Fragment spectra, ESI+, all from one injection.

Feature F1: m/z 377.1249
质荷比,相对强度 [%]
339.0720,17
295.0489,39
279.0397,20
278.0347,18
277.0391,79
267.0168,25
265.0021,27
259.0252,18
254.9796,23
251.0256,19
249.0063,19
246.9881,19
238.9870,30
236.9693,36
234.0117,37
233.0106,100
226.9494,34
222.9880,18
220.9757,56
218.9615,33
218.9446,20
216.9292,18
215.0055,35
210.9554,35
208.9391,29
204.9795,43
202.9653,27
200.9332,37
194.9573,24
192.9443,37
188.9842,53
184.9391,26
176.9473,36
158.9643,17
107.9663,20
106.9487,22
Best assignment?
Unassigned. Retention time: 12.7 min.

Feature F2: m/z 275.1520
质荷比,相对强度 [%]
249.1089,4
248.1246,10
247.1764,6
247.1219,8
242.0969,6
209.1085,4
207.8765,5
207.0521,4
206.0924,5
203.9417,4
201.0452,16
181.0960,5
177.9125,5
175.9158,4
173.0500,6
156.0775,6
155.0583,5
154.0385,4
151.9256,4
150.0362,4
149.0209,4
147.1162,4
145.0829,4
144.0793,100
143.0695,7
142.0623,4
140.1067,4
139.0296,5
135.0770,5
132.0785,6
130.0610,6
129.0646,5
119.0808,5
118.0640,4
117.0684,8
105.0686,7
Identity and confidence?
Ion C19H19N2+, likely [M+H]+ of C19H18N2; structure open. This scan alone may not settle the call. Retention time: 8.5 min.
Peak assignments: 247.1219: C17H15N2+ | 155.0583: C10H7N2+ | 144.0793: C10H10N+ | 118.0640: C8H8N+ | 117.0684: C9H9+ | 105.0686: C8H9+

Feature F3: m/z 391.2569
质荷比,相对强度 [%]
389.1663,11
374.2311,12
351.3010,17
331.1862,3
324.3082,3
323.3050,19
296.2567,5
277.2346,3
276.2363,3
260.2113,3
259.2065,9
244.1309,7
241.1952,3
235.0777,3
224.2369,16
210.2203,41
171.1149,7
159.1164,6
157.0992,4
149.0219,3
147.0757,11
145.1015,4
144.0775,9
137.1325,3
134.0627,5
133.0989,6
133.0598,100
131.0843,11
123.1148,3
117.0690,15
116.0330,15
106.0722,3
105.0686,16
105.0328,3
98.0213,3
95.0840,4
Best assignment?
Candidate ion formulas, none certain: C22H35N2O4+ 0.85. If right, neutral C22H34N2O4, [M+H]+. If C22H35N2O4+: peaks explained: 244.1309 C15H18NO2+, 210.2203 C14H28N+, 171.1149 C13H15+, 159.1164 C12H15+, 147.0757 C5H11N2O3+, 133.0598 C4H9N2O3+, 131.0843 C10H11+, 117.0690 C9H9+, 116.0330 C4H6NO3+, 105.0686 C8H9+, 95.0840 C7H11+. Retention time: 9.6 min.

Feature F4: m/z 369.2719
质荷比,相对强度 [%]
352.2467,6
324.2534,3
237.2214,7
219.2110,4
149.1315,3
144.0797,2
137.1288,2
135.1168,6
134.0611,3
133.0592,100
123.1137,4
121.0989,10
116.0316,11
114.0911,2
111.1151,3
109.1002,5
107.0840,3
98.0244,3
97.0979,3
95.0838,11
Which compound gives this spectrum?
Candidate ion formulas, none certain: C20H37N2O4+ 0.72. If right, neutral C20H36N2O4, [M+H]+. If C20H37N2O4+: assigned ions: 352.2467 C20H34NO4+, 133.0592 C4H9N2O3+, 109.1002 C8H13+, 95.0838 C7H11+. Retention time: 10.2 min.

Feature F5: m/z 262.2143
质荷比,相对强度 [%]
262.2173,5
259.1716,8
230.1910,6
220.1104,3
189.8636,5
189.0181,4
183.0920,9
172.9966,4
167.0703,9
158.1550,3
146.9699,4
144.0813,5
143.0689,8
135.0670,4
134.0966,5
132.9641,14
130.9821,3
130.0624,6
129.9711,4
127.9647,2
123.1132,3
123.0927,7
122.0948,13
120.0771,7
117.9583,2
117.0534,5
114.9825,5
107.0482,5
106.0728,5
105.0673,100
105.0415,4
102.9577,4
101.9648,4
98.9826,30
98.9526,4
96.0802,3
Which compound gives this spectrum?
Ion formula probably C17H28NO+. This scan alone may not settle the call. Some main peaks are unassigned, so the spectrum may be mixed. Retention time: 9.8 min.

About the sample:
Organism or sample type: Xenorhabdus
Acquired on: impact
Preparation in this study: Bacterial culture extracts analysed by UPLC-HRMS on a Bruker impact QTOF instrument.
Study: Xenorhabdus Photorhabdus GoetheUni
Tags: Xenorhabdus, Photorhabus
